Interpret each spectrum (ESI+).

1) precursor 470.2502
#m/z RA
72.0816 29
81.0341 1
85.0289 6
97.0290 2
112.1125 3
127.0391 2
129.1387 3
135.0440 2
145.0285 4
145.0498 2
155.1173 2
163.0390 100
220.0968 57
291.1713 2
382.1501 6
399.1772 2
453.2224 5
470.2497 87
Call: Ion C22H36N3O8+, likely [M+H]+ of C22H35N3O8; structure open. CE 27.5.
Assigned peaks: 72.0816 C4H10N+ | 85.0289 C4H5O2+ | 163.0390 C9H7O3+ | 220.0968 C12H14NO3+ | 382.1501 C18H24NO8+ (C4H12N2 lost) | 453.2224 C22H33N2O8+ (NH3 lost) | 470.2497 C22H36N3O8+ precursor

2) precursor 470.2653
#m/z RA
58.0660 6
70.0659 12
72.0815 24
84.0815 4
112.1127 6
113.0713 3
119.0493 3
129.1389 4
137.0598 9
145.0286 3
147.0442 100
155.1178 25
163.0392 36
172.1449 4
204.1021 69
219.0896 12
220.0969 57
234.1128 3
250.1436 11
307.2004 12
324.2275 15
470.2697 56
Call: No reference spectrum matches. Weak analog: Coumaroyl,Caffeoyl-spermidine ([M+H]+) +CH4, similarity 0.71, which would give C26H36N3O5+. Ranked ion formulas (unconfirmed): C26H36N3O5+ 0.33. Small ions: 155.1178 C8H15N2O+, 112.1127 C7H14N+. CE 27.5.

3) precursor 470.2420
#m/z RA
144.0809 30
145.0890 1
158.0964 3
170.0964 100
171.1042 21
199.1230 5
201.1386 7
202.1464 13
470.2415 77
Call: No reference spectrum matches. No formula scored well. Small ions: 170.0964 C12H12N+, 144.0809 C10H10N+. CE 27.5.

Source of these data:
Species named by the depositors: Selaginella moellendorffii
Mass spectrometer: Q Exactive
Project: Reference metabolome of Selaginella moellendorffii, several tissues, redundant spectra removed
